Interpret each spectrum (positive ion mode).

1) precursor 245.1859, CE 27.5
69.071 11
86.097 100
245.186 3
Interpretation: [M+H]+ of C12H24N2O3; a weak lead is H-Leu-Ile-OH, CCC(C)C(NC(=O)C(N)CC(C)C)C(=O)O or something close to it. Class: Carboxylic acids and derivatives. Confidence 0.52.
Possible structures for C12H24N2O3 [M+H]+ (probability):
  Isoleucylisoleucine, CCC(C)C(N)C(=O)NC(C(=O)O)C(C)CC: 0.06
  Leucylleucine, CC(C)CC(N)C(=O)NC(CC(C)C)C(=O)O: 0.05
  H-Leu-Ile-OH, CCC(C)C(NC(=O)C(N)CC(C)C)C(=O)O: 0.05
  H-Ile-Leu-OH, CCC(C)C(N)C(=O)NC(CC(C)C)C(=O)O: 0.04
  something else: 0.80
Assigned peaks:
  69.071 = C5H9+
  86.097 = C5H12N+
  245.186 = C12H25N2O3+ precursor

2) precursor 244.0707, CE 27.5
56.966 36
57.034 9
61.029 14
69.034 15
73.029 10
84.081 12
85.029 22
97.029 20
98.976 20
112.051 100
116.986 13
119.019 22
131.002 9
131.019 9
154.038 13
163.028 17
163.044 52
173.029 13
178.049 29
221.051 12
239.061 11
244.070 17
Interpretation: Low-mass fragments fit 112.051 C4H6N3O+, 97.029 C5H5O2+.

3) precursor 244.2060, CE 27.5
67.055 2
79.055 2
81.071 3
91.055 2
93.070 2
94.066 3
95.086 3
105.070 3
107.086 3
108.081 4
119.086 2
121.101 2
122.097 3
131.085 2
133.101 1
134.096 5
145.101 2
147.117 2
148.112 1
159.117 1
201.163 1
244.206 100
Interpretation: C17H26N+; most likely C17H25N as [M+H]+. No structure assigned. Confidence 0.72.
Assigned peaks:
  67.055 = C5H7+
  79.055 = C6H7+
  81.071 = C6H9+
  91.055 = C7H7+
  93.070 = C7H9+
  94.066 = C6H8N+
  95.086 = C7H11+
  105.070 = C8H9+
  107.086 = C8H11+
  108.081 = C7H10N+
  119.086 = C9H11+
  121.101 = C9H13+
  122.097 = C8H12N+
  131.085 = C10H11+
  133.101 = C10H13+
  134.096 = C9H12N+
  145.101 = C11H13+
  147.117 = C11H15+
  148.112 = C10H14N+
  159.117 = C12H15+
  201.163 = C15H21+
  244.206 = C17H26N+ precursor

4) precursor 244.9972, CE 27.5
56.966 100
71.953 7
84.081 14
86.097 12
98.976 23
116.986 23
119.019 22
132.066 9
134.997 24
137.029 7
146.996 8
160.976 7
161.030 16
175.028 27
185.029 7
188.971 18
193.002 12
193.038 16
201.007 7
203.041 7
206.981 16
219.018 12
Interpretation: Probably not a sample metabolite as such: calcium adduct ion, CaC7H9O7+. Confidence 0.56.

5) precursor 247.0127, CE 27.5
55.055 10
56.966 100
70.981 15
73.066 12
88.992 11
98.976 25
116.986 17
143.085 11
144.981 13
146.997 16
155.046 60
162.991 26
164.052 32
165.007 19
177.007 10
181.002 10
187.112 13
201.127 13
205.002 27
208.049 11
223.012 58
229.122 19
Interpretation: Probably not a sample metabolite as such: calcium adduct ion, CaC7H11O7+. Confidence 0.93.

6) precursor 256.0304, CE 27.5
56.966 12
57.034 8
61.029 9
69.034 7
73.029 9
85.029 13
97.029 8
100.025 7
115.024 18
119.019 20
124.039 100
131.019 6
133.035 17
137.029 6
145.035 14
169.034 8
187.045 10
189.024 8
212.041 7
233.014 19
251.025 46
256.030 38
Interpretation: Unassigned.

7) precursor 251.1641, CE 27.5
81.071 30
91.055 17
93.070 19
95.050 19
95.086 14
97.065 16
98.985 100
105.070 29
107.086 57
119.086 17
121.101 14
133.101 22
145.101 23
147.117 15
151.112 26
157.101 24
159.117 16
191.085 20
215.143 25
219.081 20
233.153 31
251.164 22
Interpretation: Ion formula C15H23O3+; adduct and structure open. Confidence 1.00.
Assigned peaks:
  81.071 = C6H9+
  91.055 = C7H7+
  93.070 = C7H9+
  95.050 = C6H7O+
  95.086 = C7H11+
  97.065 = C6H9O+
  105.070 = C8H9+
  107.086 = C8H11+
  119.086 = C9H11+
  121.101 = C9H13+
  133.101 = C10H13+
  145.101 = C11H13+
  147.117 = C11H15+
  151.112 = C10H15O+
  157.101 = C12H13+
  159.117 = C12H15+
  215.143 = C15H19O+
  233.153 = C15H21O2+
  251.164 = C15H23O3+ precursor

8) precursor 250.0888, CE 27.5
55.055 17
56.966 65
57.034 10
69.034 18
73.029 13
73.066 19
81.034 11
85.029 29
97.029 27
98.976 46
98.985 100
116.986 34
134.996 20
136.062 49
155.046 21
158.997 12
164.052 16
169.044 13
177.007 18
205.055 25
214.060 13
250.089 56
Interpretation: Low-mass fragments fit 136.062 C5H6N5+, 97.029 C5H5O2+, 85.029 C4H5O2+. Commonly read as 136.062 (protonated adenine), though other structures fit.

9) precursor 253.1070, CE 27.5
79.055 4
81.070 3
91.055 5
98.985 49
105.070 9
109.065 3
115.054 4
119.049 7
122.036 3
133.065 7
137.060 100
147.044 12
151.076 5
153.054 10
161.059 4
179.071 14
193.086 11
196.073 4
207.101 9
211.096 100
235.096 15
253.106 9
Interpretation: C13H17O5+; most likely C13H16O5 as [M+H]+. No structure assigned. Confidence 0.83.
Assigned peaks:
  91.055 = C7H7+
  105.070 = C8H9+
  115.054 = C9H7+
  119.049 = C8H7O+
  133.065 = C9H9O+
  137.060 = C8H9O2+
  147.044 = C9H7O2+
  151.076 = C9H11O2+
  153.054 = C8H9O3+
  179.071 = C10H11O3+
  193.086 = C11H13O3+
  207.101 = C12H15O3+
  211.096 = C11H15O4+
  235.096 = C13H15O4+
  253.106 = C13H17O5+ precursor

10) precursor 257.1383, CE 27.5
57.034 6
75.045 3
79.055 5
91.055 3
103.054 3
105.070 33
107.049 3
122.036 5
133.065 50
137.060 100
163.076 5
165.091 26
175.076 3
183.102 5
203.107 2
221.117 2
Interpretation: [M+H]+ of C13H20O5; best candidate, uncertain: 2-[4-(3-Hydroxypropyl)-2-methoxyphenoxy]-1,3-propanediol, COc1cc(CCCO)ccc1OC(CO)CO. Confidence 0.64.
Possible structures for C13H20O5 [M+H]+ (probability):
  2-[4-(3-Hydroxypropyl)-2-methoxyphenoxy]-1,3-propanediol, COc1cc(CCCO)ccc1OC(CO)CO: 0.64
  something else: 0.36
Assigned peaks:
  57.034 = C3H5O+
  79.055 = C6H7+
  105.070 = C8H9+
  133.065 = C9H9O+
  137.060 = C8H9O2+
  163.076 = C10H11O2+
  165.091 = C10H13O2+
  183.102 = C10H15O3+

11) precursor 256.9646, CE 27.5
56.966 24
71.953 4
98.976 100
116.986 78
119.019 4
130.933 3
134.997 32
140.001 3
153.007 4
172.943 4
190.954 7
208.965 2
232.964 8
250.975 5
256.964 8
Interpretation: Likely inorganic or metal-containing ion. Confidence 0.80.

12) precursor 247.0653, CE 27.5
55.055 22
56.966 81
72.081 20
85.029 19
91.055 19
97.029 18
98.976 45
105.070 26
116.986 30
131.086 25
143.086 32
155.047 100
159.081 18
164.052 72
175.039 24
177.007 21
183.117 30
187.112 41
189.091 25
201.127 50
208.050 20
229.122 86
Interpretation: Low-mass fragments fit 143.086 C11H11+, 131.086 C10H11+, 105.070 C8H9+.

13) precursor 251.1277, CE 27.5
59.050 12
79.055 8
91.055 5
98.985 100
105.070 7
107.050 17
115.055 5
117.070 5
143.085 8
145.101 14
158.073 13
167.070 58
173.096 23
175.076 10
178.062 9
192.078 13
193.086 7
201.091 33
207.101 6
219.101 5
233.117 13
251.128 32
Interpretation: Ion formula C14H19O4+; adduct and structure open. Confidence 0.99.
Assigned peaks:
  59.050 = C3H7O+
  79.055 = C6H7+
  91.055 = C7H7+
  105.070 = C8H9+
  107.050 = C7H7O+
  115.055 = C9H7+
  117.070 = C9H9+
  143.085 = C11H11+
  145.101 = C11H13+
  158.073 = C11H10O+•
  167.070 = C9H11O3+
  173.096 = C12H13O+
  175.076 = C11H11O2+
  192.078 = C11H12O3+•
  193.086 = C11H13O3+
  201.091 = C13H13O2+
  207.101 = C12H15O3+
  219.101 = C13H15O3+
  233.117 = C14H17O3+
  251.128 = C14H19O4+ precursor

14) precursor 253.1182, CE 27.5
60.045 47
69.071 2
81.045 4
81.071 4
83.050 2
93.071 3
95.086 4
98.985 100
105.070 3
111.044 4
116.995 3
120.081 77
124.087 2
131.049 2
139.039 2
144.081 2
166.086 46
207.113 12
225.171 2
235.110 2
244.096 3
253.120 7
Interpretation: Ion formula C12H17N2O4+; adduct and structure open. Class: Carboxylic acids and derivatives. Confidence 1.00.
Assigned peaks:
  60.045 = C2H6NO+
  81.071 = C6H9+
  120.081 = C8H10N+
  166.086 = C9H12NO2+
  207.113 = C11H15N2O2+
  253.120 = C12H17N2O4+ precursor

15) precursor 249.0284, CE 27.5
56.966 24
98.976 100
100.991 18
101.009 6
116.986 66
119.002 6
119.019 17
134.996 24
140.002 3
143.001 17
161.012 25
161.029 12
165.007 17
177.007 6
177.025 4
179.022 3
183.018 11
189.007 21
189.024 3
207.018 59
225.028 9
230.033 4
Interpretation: Probably not a sample metabolite as such: calcium adduct ion, CaC7H13O7+. Confidence 0.71.

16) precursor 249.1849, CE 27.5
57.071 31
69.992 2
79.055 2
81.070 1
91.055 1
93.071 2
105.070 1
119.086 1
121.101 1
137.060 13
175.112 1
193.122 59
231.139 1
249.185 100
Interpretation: Likely 3',5'-Bis(tert-butyl)-4'-hydroxyacetophenone, CC(=O)c1cc(C(C)(C)C)c(O)c(C(C)(C)C)c1 (C16H24O2, [M+H]+). Confidence 0.75.
Possible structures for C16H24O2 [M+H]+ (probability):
  3',5'-Bis(tert-butyl)-4'-hydroxyacetophenone, CC(=O)c1cc(C(C)(C)C)c(O)c(C(C)(C)C)c1: 0.75
  1-(3,5-ditert-butyl-2-hydroxyphenyl)ethanone, CC(=O)c1cc(C(C)(C)C)cc(C(C)(C)C)c1O: 0.03
  7-tert-butyl-2,2,8-trimethyl-3,4-dihydrochromen-6-ol, Cc1c2c(cc(O)c1C(C)(C)C)CCC(C)(C)O2: 0.03
  something else: 0.19
Assigned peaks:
  57.071 = C4H9+ (piece *C(C)(C)C)
  137.060 = C8H9O2+
  193.122 = C12H17O2+ (piece *c1cc(C(C)=O)cc(C(C)(C)C)c1O)
  249.185 = C16H25O2+ precursor

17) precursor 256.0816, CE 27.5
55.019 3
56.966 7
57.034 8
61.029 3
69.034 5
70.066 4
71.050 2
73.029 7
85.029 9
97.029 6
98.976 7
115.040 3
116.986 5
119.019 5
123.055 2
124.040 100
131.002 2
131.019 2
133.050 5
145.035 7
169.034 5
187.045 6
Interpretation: Likely ribosylnicotinic acid, O=C([O-])c1ccc[n+](C2OC(CO)C(O)C2O)c1 (C11H14NO6, [M]+). Confidence 0.79.
Possible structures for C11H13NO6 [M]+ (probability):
  ribosylnicotinic acid, O=C([O-])c1ccc[n+](C2OC(CO)C(O)C2O)c1: 0.79
  something else: 0.21
Assigned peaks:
  57.034 = C3H5O+
  69.034 = C4H5O+
  73.029 = C3H5O2+
  85.029 = C4H5O2+
  97.029 = C5H5O2+
  124.040 = C6H6NO2+ (piece *[n+]1cccc(C(=O)[O-])c1)
  133.050 = C5H9O4+ (piece *C1OC(CO)C(O)C1O)

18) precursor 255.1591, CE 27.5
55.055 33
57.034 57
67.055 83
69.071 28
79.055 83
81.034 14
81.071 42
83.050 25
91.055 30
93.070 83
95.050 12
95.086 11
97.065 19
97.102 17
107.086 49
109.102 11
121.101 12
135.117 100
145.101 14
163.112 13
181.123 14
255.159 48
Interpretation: C14H23O4+; most likely C14H22O4 as [M+H]+. No structure assigned. Confidence 0.72.
Assigned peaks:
  55.055 = C4H7+
  57.034 = C3H5O+
  67.055 = C5H7+
  69.071 = C5H9+
  79.055 = C6H7+
  81.034 = C5H5O+
  81.071 = C6H9+
  83.050 = C5H7O+
  91.055 = C7H7+
  93.070 = C7H9+
  95.050 = C6H7O+
  95.086 = C7H11+
  97.065 = C6H9O+
  97.102 = C7H13+
  107.086 = C8H11+
  109.102 = C8H13+
  121.101 = C9H13+
  135.117 = C10H15+
  145.101 = C11H13+
  163.112 = C11H15O+
  181.123 = C11H17O2+
  255.159 = C14H23O4+ precursor

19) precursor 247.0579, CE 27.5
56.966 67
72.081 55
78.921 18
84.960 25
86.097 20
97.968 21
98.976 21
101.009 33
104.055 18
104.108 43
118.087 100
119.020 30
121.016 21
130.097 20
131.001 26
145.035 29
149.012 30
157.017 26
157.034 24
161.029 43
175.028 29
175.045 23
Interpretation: Low-mass fragments fit 130.097 C5H12N3O+, 118.087 C5H12NO2+.

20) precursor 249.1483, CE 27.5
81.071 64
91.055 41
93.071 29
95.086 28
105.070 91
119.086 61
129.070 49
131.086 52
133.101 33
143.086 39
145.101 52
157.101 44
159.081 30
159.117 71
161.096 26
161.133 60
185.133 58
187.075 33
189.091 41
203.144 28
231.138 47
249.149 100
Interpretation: C15H21O3+; most likely C15H20O3 as [M+H]+. No structure assigned. Confidence 0.84.
Possible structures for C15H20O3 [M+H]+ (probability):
  C=C1CCCC2(C)CC3OC(=O)C4(CO4)C3CC12: 0.06
  parthenolide, C=C1C(=O)OC2C1CCC(C)=CCCC1(C)OC21: 0.05
  something else: 0.89
Assigned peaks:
  81.071 = C6H9+
  91.055 = C7H7+
  93.071 = C7H9+
  95.086 = C7H11+
  105.070 = C8H9+
  119.086 = C9H11+
  129.070 = C10H9+
  131.086 = C10H11+
  133.101 = C10H13+
  143.086 = C11H11+
  145.101 = C11H13+
  157.101 = C12H13+
  159.081 = C11H11O+
  159.117 = C12H15+
  161.096 = C11H13O+
  161.133 = C12H17+
  185.133 = C14H17+
  187.075 = C12H11O2+
  189.091 = C12H13O2+
  203.144 = C14H19O+
  231.138 = C15H19O2+
  249.149 = C15H21O3+ precursor

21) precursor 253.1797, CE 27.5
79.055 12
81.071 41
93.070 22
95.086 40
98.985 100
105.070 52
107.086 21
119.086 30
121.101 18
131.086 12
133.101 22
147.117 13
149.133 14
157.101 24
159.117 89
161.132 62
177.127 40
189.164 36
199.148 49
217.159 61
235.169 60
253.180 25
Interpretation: C15H25O3+; most likely C15H24O3 as [M+H]+. No structure assigned. Confidence 0.80.
Assigned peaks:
  79.055 = C6H7+
  81.071 = C6H9+
  93.070 = C7H9+
  95.086 = C7H11+
  105.070 = C8H9+
  107.086 = C8H11+
  119.086 = C9H11+
  121.101 = C9H13+
  131.086 = C10H11+
  133.101 = C10H13+
  147.117 = C11H15+
  149.133 = C11H17+
  157.101 = C12H13+
  159.117 = C12H15+
  161.132 = C12H17+
  177.127 = C12H17O+
  189.164 = C14H21+
  199.148 = C15H19+
  217.159 = C15H21O+
  235.169 = C15H23O2+
  253.180 = C15H25O3+ precursor

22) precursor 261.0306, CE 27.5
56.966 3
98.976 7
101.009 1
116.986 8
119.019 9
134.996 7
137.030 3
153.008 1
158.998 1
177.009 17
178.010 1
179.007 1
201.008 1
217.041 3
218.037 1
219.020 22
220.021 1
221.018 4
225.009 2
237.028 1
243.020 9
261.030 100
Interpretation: Mass differences fit H2O to 243.020, C2H2O to 219.020, CO2 to 217.041.

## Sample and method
Source given for the study: Liriodendron chinense
MS platform: Q Exactive
Dataset: Reference metabolome of Liriodendron chinense, several tissues, redundant spectra removed
